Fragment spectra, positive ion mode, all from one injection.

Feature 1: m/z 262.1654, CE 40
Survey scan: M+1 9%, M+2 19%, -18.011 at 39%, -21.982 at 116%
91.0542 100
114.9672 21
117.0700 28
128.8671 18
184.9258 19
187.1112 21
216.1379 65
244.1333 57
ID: No confident formula. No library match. It comes off at 56 s.

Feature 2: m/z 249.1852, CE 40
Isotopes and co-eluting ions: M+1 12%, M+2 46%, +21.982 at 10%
59.0495 6 C3H7O+
117.0704 4 C9H9+
118.0779 17 C9H10+•
133.0651 11 C9H9O+
133.1012 6 C10H13+
150.0678 16 C9H10O2+•
160.1252 8
161.0964 100 C11H13O+
176.1202 11 C12H16O+•
249.1852 18 C16H25O2+ precursor
ID: C16H25O2+; most likely C16H24O2 as [M+H]+. No structure assigned. Estimated probability 0.76. It comes off at 60 s.

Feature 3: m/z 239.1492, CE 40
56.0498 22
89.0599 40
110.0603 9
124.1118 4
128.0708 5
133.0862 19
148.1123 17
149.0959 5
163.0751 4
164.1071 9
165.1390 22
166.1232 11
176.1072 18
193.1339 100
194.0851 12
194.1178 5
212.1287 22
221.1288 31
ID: Fragments with one fitting formula: 166.1232 C10H16NO+, 165.1390 C10H17N2+, 164.1071 C10H14NO+, 133.0862 C6H13O3+, 128.0708 C6H10NO2+, 110.0603 C6H8NO+, 89.0599 C4H9O2+, 56.0498 C3H6N+. Possible markers: 133.0862 (polyethylene glycol unit), 89.0599 (polyethylene glycol unit). No confident formula. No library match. The spectrum may be mixed. It comes off at 58 s.

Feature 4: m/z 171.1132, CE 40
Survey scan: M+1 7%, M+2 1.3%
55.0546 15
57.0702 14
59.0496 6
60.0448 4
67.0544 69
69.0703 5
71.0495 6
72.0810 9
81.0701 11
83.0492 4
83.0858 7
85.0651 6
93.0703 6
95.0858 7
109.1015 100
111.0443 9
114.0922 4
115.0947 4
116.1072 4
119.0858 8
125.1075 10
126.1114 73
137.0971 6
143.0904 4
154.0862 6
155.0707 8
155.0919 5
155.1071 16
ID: The ion is C8H15N2O2+. It comes off at 62 s.

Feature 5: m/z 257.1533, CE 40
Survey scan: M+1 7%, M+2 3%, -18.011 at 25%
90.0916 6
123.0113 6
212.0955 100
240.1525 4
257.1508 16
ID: Mass differences fit C2H7N to 212.0955. Fragments with one fitting formula: 90.0916 C4H12NO+. No confident formula. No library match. It comes off at 58 s.

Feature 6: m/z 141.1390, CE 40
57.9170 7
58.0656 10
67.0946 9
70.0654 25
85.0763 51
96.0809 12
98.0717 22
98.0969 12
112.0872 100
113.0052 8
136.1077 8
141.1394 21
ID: C8H17N2+; most likely C8H16N2 as [M+H]+. No structure assigned. The spectrum may be mixed. It comes off at 56 s.

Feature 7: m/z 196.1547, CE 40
59.0495 5 C3H7O+
70.0655 6
71.0732 19
72.0810 100
73.0286 7 C3H5O2+
84.0811 4
89.0600 35 C4H9O2+
90.0632 33
100.0758 15
114.0918 6
125.0071 37
134.0896 12
143.9880 5
ID: Best ion formula, uncertain: C8H22NO4+. The call may need more than this one scan. Estimated probability 0.77. The spectrum may be mixed. It comes off at 61 s.

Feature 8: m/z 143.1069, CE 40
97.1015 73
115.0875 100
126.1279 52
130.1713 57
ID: C8H15O2+; most likely C8H14O2 as [M+H]+. No structure assigned. The spectrum may be mixed. It comes off at 57 s.

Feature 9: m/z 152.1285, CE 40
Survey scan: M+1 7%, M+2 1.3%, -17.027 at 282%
59.0495 56 C3H7O+
73.0649 100 C4H9O+
89.0599 37 C4H9O2+
90.0634 14
107.0864 4
117.0913 12 C6H13O2+
124.0760 6
135.1019 37 C6H15O3+
ID: Tentatively 2-(2-Ethoxyethoxy)ethanol, CCOCCOCCO or a related isomer (C6H14O3, [M+NH4]+). Likely class: Organooxygen compounds. Estimated probability 0.52. It comes off at 56 s.
Candidates for C6H14O3 [M+NH4]+, with the chance of each: 2-(2-Ethoxyethoxy)ethanol, CCOCCOCCO (0.47); something else (0.53)

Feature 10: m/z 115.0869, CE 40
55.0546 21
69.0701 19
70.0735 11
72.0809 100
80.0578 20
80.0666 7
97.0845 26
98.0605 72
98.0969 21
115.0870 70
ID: Mass differences fit NH3 to 98.0605, HNCO to 72.0809. Formula candidates: C5H11N2O+ (score 0.92, explains 58%). If right, neutral C5H10N2O, [M+H]+. If C5H11N2O+: fragments: 98.0605 C5H8NO+, 72.0809 C4H10N+, 55.0546 C4H7+. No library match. The spectrum may be mixed. It comes off at 62 s.

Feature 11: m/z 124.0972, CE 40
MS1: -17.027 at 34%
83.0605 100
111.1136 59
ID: Best ion formula, uncertain: C4H14NO3+. Another ion of the same compound would help confirm this. It comes off at 57 s.

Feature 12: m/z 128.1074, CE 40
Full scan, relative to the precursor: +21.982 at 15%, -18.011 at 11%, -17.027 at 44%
56.0063 17
60.0449 15 C2H6NO+
69.0702 22 C5H9+
128.1070 100 C7H14NO+ precursor
ID: C7H14NO+; most likely C7H13NO as [M+H]+. No structure assigned. Estimated probability 0.77. It comes off at 55 s.

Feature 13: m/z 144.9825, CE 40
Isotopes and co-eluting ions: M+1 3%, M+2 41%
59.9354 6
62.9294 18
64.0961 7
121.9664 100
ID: Likely inorganic or metal-containing ion. Estimated probability 0.65. It comes off at 60 s.

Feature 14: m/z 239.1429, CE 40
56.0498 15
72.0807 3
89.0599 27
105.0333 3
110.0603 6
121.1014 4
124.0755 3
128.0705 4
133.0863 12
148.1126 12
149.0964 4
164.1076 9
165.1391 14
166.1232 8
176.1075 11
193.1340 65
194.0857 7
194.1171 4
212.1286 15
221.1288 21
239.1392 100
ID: Fragments with one fitting formula: 149.0964 C10H13O+, 133.0863 C6H13O3+, 121.1014 C9H13+, 89.0599 C4H9O2+. Possible markers: 133.0863 (polyethylene glycol unit), 89.0599 (polyethylene glycol unit). No confident formula. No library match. The spectrum may be mixed. It comes off at 55 s.

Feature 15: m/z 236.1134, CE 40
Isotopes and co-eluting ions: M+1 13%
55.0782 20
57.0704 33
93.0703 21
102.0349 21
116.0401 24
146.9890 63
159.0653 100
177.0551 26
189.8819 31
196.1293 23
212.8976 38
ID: Best ion formula, uncertain: C9H18NO6+. The call may need more than this one scan. It comes off at 55 s.

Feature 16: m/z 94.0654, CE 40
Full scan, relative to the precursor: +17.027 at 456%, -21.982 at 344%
53.0391 3 C4H5+
58.1849 2
94.0654 100 C6H8N+ precursor
ID: Best ion formula, uncertain: C6H8N+. Another ion of the same compound would help confirm this. Estimated probability 0.84. It comes off at 55 s.

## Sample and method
MS platform: Thermo Q Exactive HF-X Orbitrap
Preparation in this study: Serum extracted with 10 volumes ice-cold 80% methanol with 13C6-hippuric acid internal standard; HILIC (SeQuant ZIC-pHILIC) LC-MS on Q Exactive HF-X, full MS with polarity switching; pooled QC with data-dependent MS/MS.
This injection: method: positive ion data-dependent MS/MS; run type: pooled QC; chromatography: HILIC; SeQuant ZIC- pHILIC (150 x 2.1mm,5um); material: Blood (serum)
Project: Aromatic Microbial Metabolite Hippuric Acid Potentiates Pro-Inflammatory Responses in Macrophages through TLR-MyD88 Signaling and Lipid Remodeling - Non-targeted metabolomics of C57BL/6 mice infected with Escherichia coli
Repository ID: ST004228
